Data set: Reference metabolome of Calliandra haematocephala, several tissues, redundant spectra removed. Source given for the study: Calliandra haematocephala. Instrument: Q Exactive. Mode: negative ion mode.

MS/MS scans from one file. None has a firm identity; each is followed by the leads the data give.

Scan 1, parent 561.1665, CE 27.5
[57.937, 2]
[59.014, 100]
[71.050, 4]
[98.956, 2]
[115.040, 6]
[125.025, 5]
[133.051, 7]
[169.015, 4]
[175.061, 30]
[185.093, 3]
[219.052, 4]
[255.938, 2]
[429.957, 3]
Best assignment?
Fragments with one fitting formula: 133.051 C5H9O4-, 125.025 C6H5O3-, 115.040 C5H7O3-, 59.014 C2H3O2-.

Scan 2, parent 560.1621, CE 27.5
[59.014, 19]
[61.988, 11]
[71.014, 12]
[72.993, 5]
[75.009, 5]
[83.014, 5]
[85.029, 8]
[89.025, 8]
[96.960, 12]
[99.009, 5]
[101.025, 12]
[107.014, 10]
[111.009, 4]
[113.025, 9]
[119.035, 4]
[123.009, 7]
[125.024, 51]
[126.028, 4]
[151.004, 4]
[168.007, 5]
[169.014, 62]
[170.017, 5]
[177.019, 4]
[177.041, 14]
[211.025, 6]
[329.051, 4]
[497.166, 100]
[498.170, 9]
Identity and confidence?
Ion formula probably C23H30NO15-.
Fragment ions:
  59.014 C2H3O2-
  71.014 C3H3O2-
  72.993 C2HO3-
  75.009 C2H3O3-
  83.014 C4H3O2-
  85.029 C4H5O2-
  89.025 C3H5O3-
  99.009 C4H3O3-
  101.025 C4H5O3-
  111.009 C5H3O3-
  113.025 C5H5O3-
  119.035 C4H7O4-
  125.024 C6H5O3-
  169.014 C7H5O5-
  177.041 C6H9O6-
  211.025 C9H7O6-
  329.051 C13H13O10-

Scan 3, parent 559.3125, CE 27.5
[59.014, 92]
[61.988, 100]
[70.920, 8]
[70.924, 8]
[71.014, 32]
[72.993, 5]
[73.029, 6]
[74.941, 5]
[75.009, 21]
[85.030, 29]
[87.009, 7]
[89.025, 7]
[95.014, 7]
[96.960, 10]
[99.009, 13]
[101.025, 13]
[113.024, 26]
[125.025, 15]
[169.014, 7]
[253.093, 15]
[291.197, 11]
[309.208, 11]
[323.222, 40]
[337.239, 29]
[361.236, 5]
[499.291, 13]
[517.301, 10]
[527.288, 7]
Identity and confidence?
Composition C28H47O11-; not identified further.
Fragment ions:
  59.014 C2H3O2-
  71.014 C3H3O2-
  72.993 C2HO3-
  73.029 C3H5O2-
  75.009 C2H3O3-
  85.030 C4H5O2-
  87.009 C3H3O3-
  89.025 C3H5O3-
  95.014 C5H3O2-
  99.009 C4H3O3-
  101.025 C4H5O3-
  113.024 C5H5O3-
  125.025 C6H5O3-
  169.014 C7H5O5-
  253.093 C9H17O8-
  291.197 C18H27O3-
  309.208 C18H29O4-
  323.222 C19H31O4-
  337.239 C20H33O4-
  499.291 C26H43O9- (C2H4O2 lost)
  527.288 C27H43O10- (CH4O lost)

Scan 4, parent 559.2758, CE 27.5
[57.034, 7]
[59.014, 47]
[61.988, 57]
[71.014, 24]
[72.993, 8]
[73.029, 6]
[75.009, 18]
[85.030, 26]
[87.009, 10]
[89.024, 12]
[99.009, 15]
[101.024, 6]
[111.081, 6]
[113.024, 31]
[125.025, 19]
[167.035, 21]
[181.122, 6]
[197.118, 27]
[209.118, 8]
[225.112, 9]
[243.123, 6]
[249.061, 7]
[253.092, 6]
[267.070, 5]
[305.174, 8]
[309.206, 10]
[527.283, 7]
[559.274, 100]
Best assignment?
Composition C27H43O12-; not identified further.
Fragment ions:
  57.034 C3H5O-
  59.014 C2H3O2-
  71.014 C3H3O2-
  72.993 C2HO3-
  73.029 C3H5O2-
  75.009 C2H3O3-
  85.030 C4H5O2-
  87.009 C3H3O3-
  89.024 C3H5O3-
  99.009 C4H3O3-
  101.024 C4H5O3-
  111.081 C7H11O-
  113.024 C5H5O3-
  125.025 C6H5O3-
  167.035 C8H7O4-
  197.118 C11H17O3-
  209.118 C12H17O3-
  243.123 C12H19O5-
  559.274 C27H43O12- precursor

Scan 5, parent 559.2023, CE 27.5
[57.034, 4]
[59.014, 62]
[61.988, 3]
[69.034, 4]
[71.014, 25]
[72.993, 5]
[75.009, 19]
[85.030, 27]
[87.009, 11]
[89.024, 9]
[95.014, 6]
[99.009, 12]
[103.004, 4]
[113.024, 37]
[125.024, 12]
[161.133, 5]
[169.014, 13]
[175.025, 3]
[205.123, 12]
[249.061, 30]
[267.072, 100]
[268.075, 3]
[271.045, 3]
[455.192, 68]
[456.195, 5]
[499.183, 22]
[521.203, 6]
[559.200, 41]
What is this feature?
Ion formula probably C25H35O14-.
Fragment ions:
  57.034 C3H5O-
  59.014 C2H3O2-
  71.014 C3H3O2-
  72.993 C2HO3-
  75.009 C2H3O3-
  85.030 C4H5O2-
  87.009 C3H3O3-
  89.024 C3H5O3-
  95.014 C5H3O2-
  99.009 C4H3O3-
  113.024 C5H5O3-
  125.024 C6H5O3-
  161.133 C12H17-
  169.014 C7H5O5-
  205.123 C13H17O2-
  249.061 C9H13O8-
  267.072 C9H15O9-
  455.192 C22H31O10- (C3H4O4 lost)
  499.183 C23H31O12- (C2H4O2 lost)
  559.200 C25H35O14- precursor

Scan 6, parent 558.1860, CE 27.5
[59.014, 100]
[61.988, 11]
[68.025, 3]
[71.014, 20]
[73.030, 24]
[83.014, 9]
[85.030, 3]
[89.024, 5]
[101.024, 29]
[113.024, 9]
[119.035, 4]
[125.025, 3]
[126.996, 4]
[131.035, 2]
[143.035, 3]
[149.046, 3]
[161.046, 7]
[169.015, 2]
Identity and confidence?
Fragments with one fitting formula: 161.046 C6H9O5-, 113.024 C5H5O3-, 101.024 C4H5O3-, 83.014 C4H3O2-, 73.030 C3H5O2-, 71.014 C3H3O2-, 59.014 C2H3O2-.

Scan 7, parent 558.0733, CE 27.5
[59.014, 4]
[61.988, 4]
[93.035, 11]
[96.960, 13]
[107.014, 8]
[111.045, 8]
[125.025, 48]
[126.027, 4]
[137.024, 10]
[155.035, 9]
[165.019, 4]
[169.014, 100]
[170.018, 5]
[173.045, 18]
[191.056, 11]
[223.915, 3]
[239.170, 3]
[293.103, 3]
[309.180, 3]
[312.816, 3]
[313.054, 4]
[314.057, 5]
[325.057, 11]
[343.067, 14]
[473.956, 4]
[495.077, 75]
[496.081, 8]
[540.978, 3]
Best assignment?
Fragments with one fitting formula: 125.025 C6H5O3-, 111.045 C6H7O2-, 93.035 C6H5O-.

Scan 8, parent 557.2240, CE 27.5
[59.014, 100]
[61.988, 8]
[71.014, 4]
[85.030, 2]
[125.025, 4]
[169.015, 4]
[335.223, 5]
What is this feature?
Ion formula probably C26H37O13-.
Fragment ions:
  59.014 C2H3O2-
  71.014 C3H3O2-
  125.025 C6H5O3-
  335.223 C20H31O4-

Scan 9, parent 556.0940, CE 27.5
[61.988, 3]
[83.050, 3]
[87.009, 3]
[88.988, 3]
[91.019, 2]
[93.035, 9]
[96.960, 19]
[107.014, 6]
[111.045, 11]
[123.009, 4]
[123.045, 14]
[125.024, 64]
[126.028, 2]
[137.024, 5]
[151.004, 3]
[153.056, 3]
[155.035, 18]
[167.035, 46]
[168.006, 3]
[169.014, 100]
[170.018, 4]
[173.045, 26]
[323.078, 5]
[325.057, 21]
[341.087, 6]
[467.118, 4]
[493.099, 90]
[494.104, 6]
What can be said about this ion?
Fragments with one fitting formula: 155.035 C7H7O4-, 125.024 C6H5O3-, 123.045 C7H7O2-, 111.045 C6H7O2-, 93.035 C6H5O-.

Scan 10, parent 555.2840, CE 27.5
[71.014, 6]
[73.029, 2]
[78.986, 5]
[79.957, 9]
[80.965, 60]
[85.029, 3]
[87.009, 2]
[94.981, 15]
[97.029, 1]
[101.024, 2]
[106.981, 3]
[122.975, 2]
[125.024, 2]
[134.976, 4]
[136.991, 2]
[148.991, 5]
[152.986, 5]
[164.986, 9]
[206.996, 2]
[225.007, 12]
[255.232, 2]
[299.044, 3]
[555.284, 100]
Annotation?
Tentatively the lipid SQMG 16:0 (C25H48O11S, [M-H]-).
Fragment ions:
  71.014 C3H3O2-
  78.986 CH3O2S-
  80.965 HO3S-
  85.029 C4H5O2-
  94.981 CH3O3S-
  106.981 C2H3O3S-
  122.975 C2H3O4S-
  134.976 C3H3O4S-
  148.991 C4H5O4S-
  152.986 C3H5O5S-
  164.986 C4H5O5S-
  225.007 C6H9O7S-
  299.044 C9H15O9S-
  555.284 C25H47O11S- precursor

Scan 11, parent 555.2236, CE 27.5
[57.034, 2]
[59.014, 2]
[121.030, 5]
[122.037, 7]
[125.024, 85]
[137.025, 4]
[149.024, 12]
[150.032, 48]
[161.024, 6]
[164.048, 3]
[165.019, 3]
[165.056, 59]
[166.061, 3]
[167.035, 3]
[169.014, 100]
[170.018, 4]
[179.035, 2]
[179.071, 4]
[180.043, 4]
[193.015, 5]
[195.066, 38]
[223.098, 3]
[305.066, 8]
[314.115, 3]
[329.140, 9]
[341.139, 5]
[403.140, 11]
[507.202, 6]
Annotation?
[M-H]- of C30H36O10; a weak lead is COc1cc(CC2COC(c3ccc(OC(CO)C(O)c4ccc(O)c(OC)c4)c(OC)c3)C2CO)ccc1O or something close to it.
Candidates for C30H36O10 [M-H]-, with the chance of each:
  COc1cc(CC2COC(c3ccc(OC(CO)C(O)c4ccc(O)c(OC)c4)c(OC)c3)C2CO)ccc1O, p=0.10
  other, p=0.90
Fragment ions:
  121.030 C7H5O2-
  125.024 C6H5O3-
  137.025 C7H5O3-
  149.024 C8H5O3-
  150.032 C8H6O3-•
  161.024 C9H5O3-
  165.056 C9H9O3-
  169.014 C7H5O5-
  179.071 C10H11O3-
  193.015 C9H5O5-
  195.066 C10H11O4-
  305.066 C15H13O7-
  329.140 C19H21O5-
  341.139 C20H21O5-
  403.140 C21H23O8- (C9H12O2 lost)
  507.202 C29H31O8- (CH4O2 lost)

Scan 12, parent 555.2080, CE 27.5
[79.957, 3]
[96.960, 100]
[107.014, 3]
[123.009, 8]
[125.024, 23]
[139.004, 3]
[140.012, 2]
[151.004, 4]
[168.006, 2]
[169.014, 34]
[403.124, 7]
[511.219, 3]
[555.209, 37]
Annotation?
Ion C26H35O13-, likely [M-H]- of C26H36O13; structure open.

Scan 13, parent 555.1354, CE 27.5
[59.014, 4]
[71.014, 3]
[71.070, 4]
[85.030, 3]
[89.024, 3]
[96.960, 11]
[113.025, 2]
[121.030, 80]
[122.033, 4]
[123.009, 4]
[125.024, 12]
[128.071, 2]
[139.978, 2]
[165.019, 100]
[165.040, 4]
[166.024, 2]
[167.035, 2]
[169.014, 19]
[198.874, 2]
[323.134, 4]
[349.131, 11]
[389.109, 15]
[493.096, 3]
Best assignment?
Ion formula probably C24H27O15-.
Fragment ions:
  121.030 C7H5O2-
  125.024 C6H5O3-
  165.019 C8H5O4-
  165.040 C5H9O6-
  169.014 C7H5O5-
  389.109 C16H21O11- (C8H6O4 lost)

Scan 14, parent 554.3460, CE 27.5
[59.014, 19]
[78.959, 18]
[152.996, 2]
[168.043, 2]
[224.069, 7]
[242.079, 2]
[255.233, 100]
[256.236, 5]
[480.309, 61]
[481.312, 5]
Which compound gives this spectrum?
Likely the lipid LPC 16:0 (C24H50NO7P, [M+CH3COO]-).
Fragment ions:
  59.014 C2H3O2-
  78.959 O3P-
  224.069 C7H15NO5P-
  255.233 C16H31O2-
  480.309 C23H47NO7P- (C3H6O2 lost)

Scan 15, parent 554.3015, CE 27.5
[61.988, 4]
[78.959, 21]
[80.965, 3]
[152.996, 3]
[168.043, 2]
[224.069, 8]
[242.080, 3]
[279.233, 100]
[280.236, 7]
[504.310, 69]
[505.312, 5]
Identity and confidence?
Likely the lipid LPC 18:2 (C26H50NO7P, [M+Cl]-).
Fragment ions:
  279.233 C18H31O2-

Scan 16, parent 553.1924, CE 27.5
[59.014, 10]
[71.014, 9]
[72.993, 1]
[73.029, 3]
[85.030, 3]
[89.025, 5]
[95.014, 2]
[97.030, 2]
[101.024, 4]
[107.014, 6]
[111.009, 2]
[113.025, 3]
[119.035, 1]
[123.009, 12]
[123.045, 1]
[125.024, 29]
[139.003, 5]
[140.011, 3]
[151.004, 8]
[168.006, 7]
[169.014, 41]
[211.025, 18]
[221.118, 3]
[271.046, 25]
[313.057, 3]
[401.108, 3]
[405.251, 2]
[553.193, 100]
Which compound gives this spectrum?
[M-H]- of C26H34O13; a weak lead is CC(C=CC1(O)C2(C)COC1(C)CC(=O)C2)OC1OC(COC(=O)c2cc(O)c(O)c(O)c2)C(O)C(O)C1O or something close to it.
Candidates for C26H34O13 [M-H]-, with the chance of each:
  CC(C=CC1(O)C2(C)COC1(C)CC(=O)C2)OC1OC(COC(=O)c2cc(O)c(O)c(O)c2)C(O)C(O)C1O, p=0.34
  other, p=0.66
Fragment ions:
  59.014 C2H3O2-
  71.014 C3H3O2-
  73.029 C3H5O2-
  85.030 C4H5O2-
  89.025 C3H5O3-
  95.014 C5H3O2-
  101.024 C4H5O3-
  111.009 C5H3O3-
  113.025 C5H5O3-
  125.024 C6H5O3-
  168.006 C7H4O5-•
  169.014 C7H5O5-
  211.025 C9H7O6-
  221.118 C13H17O3-
  271.046 C11H11O8-
  313.057 C13H13O9-
  553.193 C26H33O13- precursor

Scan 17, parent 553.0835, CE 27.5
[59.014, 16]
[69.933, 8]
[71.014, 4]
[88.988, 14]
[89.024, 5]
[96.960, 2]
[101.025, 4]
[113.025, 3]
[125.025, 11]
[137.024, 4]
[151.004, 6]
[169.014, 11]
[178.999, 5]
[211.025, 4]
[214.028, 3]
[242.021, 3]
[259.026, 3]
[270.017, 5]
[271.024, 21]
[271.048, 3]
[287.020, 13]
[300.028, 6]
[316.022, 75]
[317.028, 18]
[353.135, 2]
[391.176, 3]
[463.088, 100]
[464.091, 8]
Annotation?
Ion formula probably C23H21O16-.
Fragment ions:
  59.014 C2H3O2-
  88.988 C2HO4-
  89.024 C3H5O3-
  125.025 C6H5O3-
  137.024 C7H5O3-
  169.014 C7H5O5-
  211.025 C9H7O6-
  316.022 C15H8O8-•
  463.088 C21H19O12- (C2H2O4 lost)

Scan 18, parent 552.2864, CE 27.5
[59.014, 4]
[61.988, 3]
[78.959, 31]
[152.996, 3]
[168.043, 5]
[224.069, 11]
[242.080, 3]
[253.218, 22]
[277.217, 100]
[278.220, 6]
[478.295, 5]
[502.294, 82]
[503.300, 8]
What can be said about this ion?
Tentatively the lipid LPC 18:3 (C26H48NO7P, [M+Cl]-).
Fragment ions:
  253.218 C16H29O2-
  277.217 C18H29O2-

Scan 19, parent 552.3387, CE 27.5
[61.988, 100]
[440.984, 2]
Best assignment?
Candidate ion formulas, none certain: C26H50NO11- 0.70.
